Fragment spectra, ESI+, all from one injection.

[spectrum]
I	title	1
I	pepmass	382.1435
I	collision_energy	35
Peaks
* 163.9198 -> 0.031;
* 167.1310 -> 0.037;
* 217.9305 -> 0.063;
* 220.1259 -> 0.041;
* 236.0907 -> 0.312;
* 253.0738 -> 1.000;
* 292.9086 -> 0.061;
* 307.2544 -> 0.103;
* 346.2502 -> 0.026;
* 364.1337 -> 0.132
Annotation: Likely fendosal, O=C(O)c1cc(-n2c(-c3ccccc3)cc3c2CCc2ccccc2-3)ccc1O (C25H19NO3, [M+H]+). (p = 0.74) The spectrum may be mixed. It comes off at 28.4 min.
Ranked candidates for C25H19NO3 [M+H]+: fendosal, O=C(O)c1cc(-n2c(-c3ccccc3)cc3c2CCc2ccccc2-3)ccc1O 74%; none of these 26%

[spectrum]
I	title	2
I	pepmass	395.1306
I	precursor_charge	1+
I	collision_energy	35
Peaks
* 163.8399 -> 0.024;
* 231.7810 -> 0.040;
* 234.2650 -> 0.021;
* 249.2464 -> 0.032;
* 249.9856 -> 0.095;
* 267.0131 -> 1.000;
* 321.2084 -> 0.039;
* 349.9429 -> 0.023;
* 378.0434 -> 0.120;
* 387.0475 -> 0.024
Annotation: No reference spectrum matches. No confident formula. It comes off at 28.5 min.

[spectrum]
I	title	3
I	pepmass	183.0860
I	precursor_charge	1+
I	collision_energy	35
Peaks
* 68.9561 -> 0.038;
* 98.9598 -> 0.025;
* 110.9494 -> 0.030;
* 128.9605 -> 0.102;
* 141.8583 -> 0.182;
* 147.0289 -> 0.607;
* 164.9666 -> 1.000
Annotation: Ion formula probably C6H15O6+. A better scan would help confirm this. Much of the strong signal is not assigned to this ion. It comes off at 28.8 min.

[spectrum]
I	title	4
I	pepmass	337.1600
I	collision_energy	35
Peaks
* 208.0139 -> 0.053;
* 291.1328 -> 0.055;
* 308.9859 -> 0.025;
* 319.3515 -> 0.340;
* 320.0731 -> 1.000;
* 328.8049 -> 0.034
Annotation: Ion formula probably C13H25N2O8+. Another ion of the same compound would help confirm this. Much of the strong signal is not assigned to this ion. It comes off at 28.9 min.

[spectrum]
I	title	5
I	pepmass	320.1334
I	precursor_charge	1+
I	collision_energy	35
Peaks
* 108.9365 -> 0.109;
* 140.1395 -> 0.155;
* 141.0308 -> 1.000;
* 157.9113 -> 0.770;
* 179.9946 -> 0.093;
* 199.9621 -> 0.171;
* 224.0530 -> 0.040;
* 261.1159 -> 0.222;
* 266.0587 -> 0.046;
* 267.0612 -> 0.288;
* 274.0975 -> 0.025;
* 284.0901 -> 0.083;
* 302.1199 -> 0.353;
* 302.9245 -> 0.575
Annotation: Ion formula probably C13H22NO8+. A better scan would help confirm this. Much of the strong signal is not assigned to this ion. It comes off at 29.2 min.

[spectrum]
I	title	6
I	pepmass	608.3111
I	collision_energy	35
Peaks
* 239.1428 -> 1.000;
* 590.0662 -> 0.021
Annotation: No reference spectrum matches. Formula candidates: C24H50NO16+, score 0.19. It comes off at 29.3 min.

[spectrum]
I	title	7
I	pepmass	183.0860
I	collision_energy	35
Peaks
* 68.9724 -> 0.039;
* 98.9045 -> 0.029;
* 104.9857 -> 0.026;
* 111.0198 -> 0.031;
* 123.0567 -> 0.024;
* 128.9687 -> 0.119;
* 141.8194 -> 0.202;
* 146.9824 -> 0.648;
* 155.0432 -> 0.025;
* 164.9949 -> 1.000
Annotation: The ion is C6H15O6+. A better scan would help confirm this. Much of the strong signal is not assigned to this ion. It comes off at 29.4 min.

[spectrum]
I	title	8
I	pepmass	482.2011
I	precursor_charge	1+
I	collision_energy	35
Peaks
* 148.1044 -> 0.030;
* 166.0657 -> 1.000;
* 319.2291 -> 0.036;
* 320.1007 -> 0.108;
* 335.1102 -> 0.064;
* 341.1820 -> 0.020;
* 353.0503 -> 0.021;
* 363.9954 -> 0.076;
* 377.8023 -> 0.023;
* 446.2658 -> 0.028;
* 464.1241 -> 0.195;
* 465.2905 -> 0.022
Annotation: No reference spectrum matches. No confident formula. It comes off at 29.5 min.

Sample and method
Listed for the study as a whole: Petroselinum crispum, blank sample
Instrument: LTQ-FT (Thermo Fisher Scientific)
Sample: organism: Petroselinum crispum; treatment: greenhouse grown, 34S labeled; cultivar: Paramount
Data set: LC-MS analysis of parsley
